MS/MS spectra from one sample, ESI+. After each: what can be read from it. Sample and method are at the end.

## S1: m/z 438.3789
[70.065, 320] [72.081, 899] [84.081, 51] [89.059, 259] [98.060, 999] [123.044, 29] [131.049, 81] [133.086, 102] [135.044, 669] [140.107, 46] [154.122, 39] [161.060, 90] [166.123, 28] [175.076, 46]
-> Best ion formula, uncertain: C23H52NO6+. This scan alone may not settle the call. Estimated probability 0.79. It comes off at 15.2 min.

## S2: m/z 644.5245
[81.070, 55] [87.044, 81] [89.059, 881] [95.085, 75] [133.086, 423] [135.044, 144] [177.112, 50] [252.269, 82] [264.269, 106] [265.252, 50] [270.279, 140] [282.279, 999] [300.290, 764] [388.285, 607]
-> Likely the lipid Cer 40:6;O4 (C40H69NO5, [M+H]+). Estimated probability 0.77. It comes off at 15.3 min.
Annotated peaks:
  81.070 = C6H9+
  87.044 = C4H7O2+
  95.085 = C7H11+
  135.044 = C8H7O2+
  252.269 = C17H34N+
  264.269 = C18H34N+
  265.252 = C18H33O+
  270.279 = C17H36NO+
  282.279 = C18H36NO+
  300.290 = C18H38NO2+
  388.285 = C24H38NO3+

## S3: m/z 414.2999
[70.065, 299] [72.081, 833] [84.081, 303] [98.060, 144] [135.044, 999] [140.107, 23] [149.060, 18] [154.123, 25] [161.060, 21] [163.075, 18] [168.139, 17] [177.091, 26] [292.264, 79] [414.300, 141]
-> Tentatively O=C(CCCCCCCCCCCCC=Cc1ccc2c(c1)OCO2)N1CCCC1 or a related isomer (C26H39NO3, [M+H]+). Likely class: Benzodioxoles. Estimated probability 0.58. It comes off at 15.2 min.
Structure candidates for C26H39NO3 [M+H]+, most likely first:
  O=C(CCCCCCCCCCCCC=Cc1ccc2c(c1)OCO2)N1CCCC1 (58%)
  something else (42%)
Annotated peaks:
  70.065 = C4H8N+
  72.081 = C4H10N+
  84.081 = C5H10N+
  98.060 = C5H8NO+
  135.044 = C8H7O2+
  292.264 = C19H34NO+ (loss of C7H6O2)
  414.300 = precursor

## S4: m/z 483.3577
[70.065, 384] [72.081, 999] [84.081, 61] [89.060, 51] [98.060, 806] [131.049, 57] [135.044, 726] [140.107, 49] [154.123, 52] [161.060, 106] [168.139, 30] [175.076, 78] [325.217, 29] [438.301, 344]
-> Best ion formula, uncertain: C30H47N2O3+. Estimated probability 0.59. It comes off at 15.3 min.
Annotated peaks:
  70.065 = C4H8N+
  72.081 = C4H10N+
  84.081 = C5H10N+
  98.060 = C5H8NO+
  131.049 = C9H7O+
  135.044 = C8H7O2+
  140.107 = C8H14NO+
  154.123 = C9H16NO+
  161.060 = C10H9O2+
  175.076 = C11H11O2+
  438.301 = C28H40NO3+ (loss of C2H7N)

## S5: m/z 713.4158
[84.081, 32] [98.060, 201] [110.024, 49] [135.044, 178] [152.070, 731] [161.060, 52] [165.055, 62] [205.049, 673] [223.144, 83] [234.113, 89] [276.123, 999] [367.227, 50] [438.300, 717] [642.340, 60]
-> Small ions: 152.070 C8H10NO2+, 98.060 C5H8NO+. Tentative formulas, best first: C43H57N2O7+, score 0.10. It comes off at 15.6 min.

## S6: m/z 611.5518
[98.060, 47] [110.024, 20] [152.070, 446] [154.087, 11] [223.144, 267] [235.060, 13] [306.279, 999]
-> Best ion formula, uncertain: C40H71N2O2+. Estimated probability 0.51. It comes off at 15.5 min.
Annotated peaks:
  98.060 = C5H8NO+
  152.070 = C8H10NO2+
  223.144 = C12H19N2O2+
  306.279 = C20H36NO+

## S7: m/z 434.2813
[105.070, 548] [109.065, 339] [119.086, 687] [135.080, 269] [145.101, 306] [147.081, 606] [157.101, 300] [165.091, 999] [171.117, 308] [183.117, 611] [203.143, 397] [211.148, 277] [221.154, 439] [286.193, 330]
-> Small ions: 171.117 C13H15+, 165.091 C10H13O2+, 157.101 C12H13+, 145.101 C11H13+, 135.080 C9H11O+, 119.086 C9H11+, 109.065 C7H9O+, 105.070 C8H9+. Tentative formulas, best first: C27H36N3O2+, score 0.23. It comes off at 15.5 min.

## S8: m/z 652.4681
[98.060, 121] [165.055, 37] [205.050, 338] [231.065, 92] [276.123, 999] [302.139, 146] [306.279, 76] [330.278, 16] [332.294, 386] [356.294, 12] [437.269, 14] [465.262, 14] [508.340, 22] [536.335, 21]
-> Small ions: 98.060 C5H8NO+. Tentative formulas, best first: C39H62N3O5+, score 0.14. It comes off at 15.2 min.

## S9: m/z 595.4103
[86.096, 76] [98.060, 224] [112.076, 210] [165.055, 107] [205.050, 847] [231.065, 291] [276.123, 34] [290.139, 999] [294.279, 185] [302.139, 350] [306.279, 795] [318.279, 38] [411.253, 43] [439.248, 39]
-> Best ion formula, uncertain: C36H55N2O5+. Estimated probability 0.57. It comes off at 15.6 min.
Annotated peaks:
  86.096 = C5H12N+
  98.060 = C5H8NO+
  112.076 = C6H10NO+
  165.055 = C9H9O3+
  205.050 = C11H9O4+
  231.065 = C13H11O4+
  290.139 = C16H20NO4+
  294.279 = C19H36NO+
  302.139 = C17H20NO4+
  306.279 = C20H36NO+
  411.253 = C26H35O4+ (loss of C10H20N2O)

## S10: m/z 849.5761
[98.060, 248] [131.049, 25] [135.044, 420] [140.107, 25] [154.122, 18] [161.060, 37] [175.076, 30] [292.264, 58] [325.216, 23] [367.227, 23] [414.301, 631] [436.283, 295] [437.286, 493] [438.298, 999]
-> Tentatively O=C(CCCCCCCCCCCCC=Cc1ccc2c(c1)OCO2)N1CCCC1 or a related isomer (C26H39NO3, [2M+Na]+). Likely class: Benzodioxoles. Another ion of the same compound would help confirm this. Estimated probability 0.52. It comes off at 15.2 min.
Annotated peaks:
  98.060 = C5H8NO+
  135.044 = C8H7O2+
  292.264 = C19H34NO+
  414.301 = C26H40NO3+
  437.286 = C23H42NaO6+

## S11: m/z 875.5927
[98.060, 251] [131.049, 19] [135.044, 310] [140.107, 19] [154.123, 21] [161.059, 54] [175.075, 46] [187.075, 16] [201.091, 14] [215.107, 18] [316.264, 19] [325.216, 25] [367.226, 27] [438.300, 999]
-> Likely formula C28H39NO3 ([2M+H]+, ion C56H79N2O6+). Another ion of the same compound would help confirm this. Estimated probability 0.72. It comes off at 15.3 min.
Annotated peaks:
  98.060 = C5H8NO+
  135.044 = C8H7O2+
  161.059 = C10H9O2+
  175.075 = C11H11O2+
  438.300 = C28H40NO3+

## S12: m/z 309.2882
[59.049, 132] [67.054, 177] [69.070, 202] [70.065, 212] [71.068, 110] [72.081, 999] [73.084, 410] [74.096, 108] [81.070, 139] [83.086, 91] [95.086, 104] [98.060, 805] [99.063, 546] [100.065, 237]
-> Small ions: 98.060 C5H8NO+, 95.086 C7H11+, 83.086 C6H11+, 81.070 C6H9+, 74.096 C4H12N+, 72.081 C4H10N+, 70.065 C4H8N+, 69.070 C5H9+, 67.054 C5H7+, 59.049 C3H7O+. It comes off at 15.4 min.

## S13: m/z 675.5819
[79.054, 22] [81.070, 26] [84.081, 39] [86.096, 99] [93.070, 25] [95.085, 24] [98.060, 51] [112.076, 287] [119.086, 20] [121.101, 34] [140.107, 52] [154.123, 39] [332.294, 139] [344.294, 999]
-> Small ions: 140.107 C8H14NO+, 112.076 C6H10NO+, 98.060 C5H8NO+, 86.096 C5H12N+. Tentative formulas, best first: C45H75N2O2+, score 0.36. It comes off at 15.5 min.

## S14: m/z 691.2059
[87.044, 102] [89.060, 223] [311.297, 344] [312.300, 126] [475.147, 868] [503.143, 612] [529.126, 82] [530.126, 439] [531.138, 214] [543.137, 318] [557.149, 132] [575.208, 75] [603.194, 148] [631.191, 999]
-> Small ions: 89.060 C4H9O2+, 87.044 C4H7O2+. It comes off at 15.4 min.

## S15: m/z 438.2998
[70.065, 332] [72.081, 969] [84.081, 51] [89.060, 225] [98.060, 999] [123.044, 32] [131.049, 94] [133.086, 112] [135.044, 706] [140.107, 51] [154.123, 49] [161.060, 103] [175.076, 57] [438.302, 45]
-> Likely formula C28H39NO3 ([M+H]+, ion C28H40NO3+). Likely class: Benzodioxoles. Estimated probability 0.85. It comes off at 15.2 min.
Annotated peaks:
  70.065 = C4H8N+
  72.081 = C4H10N+
  84.081 = C5H10N+
  98.060 = C5H8NO+
  131.049 = C9H7O+
  135.044 = C8H7O2+
  140.107 = C8H14NO+
  154.123 = C9H16NO+
  161.060 = C10H9O2+
  175.076 = C11H11O2+
  438.302 = precursor

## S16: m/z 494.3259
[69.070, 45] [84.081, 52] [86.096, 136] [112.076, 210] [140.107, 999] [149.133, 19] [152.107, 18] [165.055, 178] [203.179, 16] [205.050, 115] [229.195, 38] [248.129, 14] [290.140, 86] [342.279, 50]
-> Small ions: 140.107 C8H14NO+, 112.076 C6H10NO+, 86.096 C5H12N+, 84.081 C5H10N+. Tentative formulas, best first: C31H44NO4+, score 0.44; C24H49NO7P+, score 0.10. It comes off at 15.5 min.

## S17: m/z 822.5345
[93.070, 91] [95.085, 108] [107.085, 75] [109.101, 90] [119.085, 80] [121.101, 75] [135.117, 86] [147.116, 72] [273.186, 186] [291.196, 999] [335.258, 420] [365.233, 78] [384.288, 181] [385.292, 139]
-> Likely formula C45H72O12 ([M+NH4]+, ion C45H76NO12+). Estimated probability 0.71. It comes off at 15.3 min.
Annotated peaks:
  93.070 = C7H9+
  95.085 = C7H11+
  107.085 = C8H11+
  109.101 = C8H13+
  119.085 = C9H11+
  121.101 = C9H13+
  135.117 = C10H15+
  147.116 = C11H15+
  273.186 = C18H25O2+
  291.196 = C18H27O3+
  335.258 = C21H35O3+
  365.233 = C21H33O5+

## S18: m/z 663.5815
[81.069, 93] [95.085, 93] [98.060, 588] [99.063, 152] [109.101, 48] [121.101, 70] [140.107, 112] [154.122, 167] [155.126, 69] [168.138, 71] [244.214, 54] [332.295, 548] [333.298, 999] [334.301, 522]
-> Best ion formula, uncertain: C44H75N2O2+. Another ion of the same compound would help confirm this. It comes off at 15.4 min.

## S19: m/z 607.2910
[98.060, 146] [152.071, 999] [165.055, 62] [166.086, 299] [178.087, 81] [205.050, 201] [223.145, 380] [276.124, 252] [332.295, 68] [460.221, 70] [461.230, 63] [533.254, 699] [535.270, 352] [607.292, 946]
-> Small ions: 166.086 C9H12NO2+, 152.071 C8H10NO2+, 98.060 C5H8NO+. It comes off at 15.5 min.

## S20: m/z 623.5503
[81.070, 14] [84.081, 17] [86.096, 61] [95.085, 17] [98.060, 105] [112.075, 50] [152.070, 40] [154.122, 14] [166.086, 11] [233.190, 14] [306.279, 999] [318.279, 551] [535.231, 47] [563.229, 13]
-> Small ions: 112.075 C6H10NO+, 98.060 C5H8NO+, 86.096 C5H12N+. Tentative formulas, best first: C41H71N2O2+, score 0.47. It comes off at 15.3 min.

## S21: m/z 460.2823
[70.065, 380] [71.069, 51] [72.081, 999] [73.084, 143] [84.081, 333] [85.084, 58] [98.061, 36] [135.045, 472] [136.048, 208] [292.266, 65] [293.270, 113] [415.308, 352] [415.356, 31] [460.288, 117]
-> Likely formula C28H39NO3 ([M+Na]+, ion C28H39NNaO3+). Another ion of the same compound would help confirm this. Estimated probability 0.79. It comes off at 15.2 min.
Annotated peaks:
  70.065 = C4H8N+
  72.081 = C4H10N+
  84.081 = C5H10N+
  135.045 = C8H7O2+

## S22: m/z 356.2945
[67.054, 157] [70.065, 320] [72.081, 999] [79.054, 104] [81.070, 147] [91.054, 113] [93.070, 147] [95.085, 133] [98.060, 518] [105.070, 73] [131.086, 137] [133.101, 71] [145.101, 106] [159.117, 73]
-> Tentatively the lipid FA 20:5 amide of pyrrolidine (C24H37NO, [M+H]+). Estimated probability 0.77. It comes off at 15.3 min.
Annotated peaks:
  67.054 = C5H7+
  70.065 = C4H8N+
  72.081 = C4H10N+
  79.054 = C6H7+
  81.070 = C6H9+
  91.054 = C7H7+
  93.070 = C7H9+
  95.085 = C7H11+
  98.060 = C5H8NO+
  105.070 = C8H9+
  131.086 = C10H11+
  133.101 = C10H13+
  145.101 = C11H13+
  159.117 = C12H15+ (loss of C12H23NO)

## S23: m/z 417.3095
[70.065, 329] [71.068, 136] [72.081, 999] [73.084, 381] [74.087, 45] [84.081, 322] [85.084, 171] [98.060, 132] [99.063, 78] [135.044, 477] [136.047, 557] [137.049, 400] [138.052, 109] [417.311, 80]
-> Small ions: 98.060 C5H8NO+, 84.081 C5H10N+, 72.081 C4H10N+, 70.065 C4H8N+. It comes off at 15.2 min.

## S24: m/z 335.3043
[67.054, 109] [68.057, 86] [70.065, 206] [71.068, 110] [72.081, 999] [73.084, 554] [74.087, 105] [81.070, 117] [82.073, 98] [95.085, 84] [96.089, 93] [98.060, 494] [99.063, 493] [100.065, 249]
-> Small ions: 98.060 C5H8NO+, 95.085 C7H11+, 81.070 C6H9+, 72.081 C4H10N+, 70.065 C4H8N+, 67.054 C5H7+. It comes off at 15.4 min.

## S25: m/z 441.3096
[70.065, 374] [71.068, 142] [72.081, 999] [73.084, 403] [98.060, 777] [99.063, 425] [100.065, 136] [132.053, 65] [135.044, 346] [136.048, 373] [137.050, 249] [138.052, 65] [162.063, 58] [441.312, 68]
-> Small ions: 98.060 C5H8NO+, 72.081 C4H10N+, 70.065 C4H8N+. It comes off at 15.3 min.

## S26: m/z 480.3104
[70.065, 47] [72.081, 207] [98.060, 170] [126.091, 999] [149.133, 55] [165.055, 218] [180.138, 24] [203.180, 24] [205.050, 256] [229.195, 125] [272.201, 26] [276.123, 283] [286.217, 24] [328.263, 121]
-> Best ion formula, uncertain: C30H42NO4+. Estimated probability 0.83. It comes off at 15.2 min.
Annotated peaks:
  70.065 = C4H8N+
  72.081 = C4H10N+
  98.060 = C5H8NO+
  126.091 = C7H12NO+
  149.133 = C11H17+
  165.055 = C9H9O3+
  205.050 = C11H9O4+
  229.195 = C17H25+
  276.123 = C15H18NO4+
  328.263 = C22H34NO+ (loss of C8H8O3)

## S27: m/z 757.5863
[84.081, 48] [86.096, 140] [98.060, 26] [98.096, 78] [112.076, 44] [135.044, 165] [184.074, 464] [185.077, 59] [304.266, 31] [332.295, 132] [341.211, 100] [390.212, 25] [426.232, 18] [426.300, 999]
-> Likely formula C42H78NO7P ([M+NH4]+, ion C42H82N2O7P+). Likely class: Glycerophospholipids. Estimated probability 0.81. It comes off at 15.4 min.
Annotated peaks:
  84.081 = C5H10N+
  86.096 = C5H12N+
  98.096 = C6H12N+
  112.076 = C6H10NO+
  135.044 = C8H7O2+
  184.074 = C5H15NO4P+
  332.295 = C22H38NO+
  341.211 = C22H29O3+
  426.300 = C23H43N2O3P+•

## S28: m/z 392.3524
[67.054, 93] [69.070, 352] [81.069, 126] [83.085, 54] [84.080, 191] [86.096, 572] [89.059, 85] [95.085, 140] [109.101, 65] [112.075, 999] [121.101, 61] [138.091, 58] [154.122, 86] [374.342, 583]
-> Tentatively the lipid FA 20:2;O amide of piperidine (C25H45NO2, [M+H]+). Estimated probability 0.60. It comes off at 15.6 min.
Annotated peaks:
  67.054 = C5H7+
  69.070 = C5H9+
  81.069 = C6H9+
  83.085 = C6H11+
  84.080 = C5H10N+
  86.096 = C5H12N+
  95.085 = C7H11+
  109.101 = C8H13+
  112.075 = C6H10NO+
  121.101 = C9H13+
  138.091 = C8H12NO+
  154.122 = C9H16NO+
  374.342 = C25H44NO+ (loss of H2O)

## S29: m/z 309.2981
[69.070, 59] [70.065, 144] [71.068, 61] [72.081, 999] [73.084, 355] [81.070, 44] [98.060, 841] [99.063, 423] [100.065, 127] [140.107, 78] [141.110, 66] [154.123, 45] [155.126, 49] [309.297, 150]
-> Tentatively the lipid FA 16:1 amide of pyrrolidine (C20H37NO, [M+H]+). The selected precursor is its M+1 isotope peak. Estimated probability 0.66. It comes off at 15.3 min.

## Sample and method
Organism or sample type: Piper
MS platform: Orbitrap ID-X
Preparation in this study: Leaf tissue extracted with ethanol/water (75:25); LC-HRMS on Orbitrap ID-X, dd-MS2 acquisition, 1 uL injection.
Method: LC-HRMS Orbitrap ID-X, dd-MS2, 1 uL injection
Extract: ethanol/water 75:25
Material: leaf
Study: Piper Plants LC-HRMS Screening
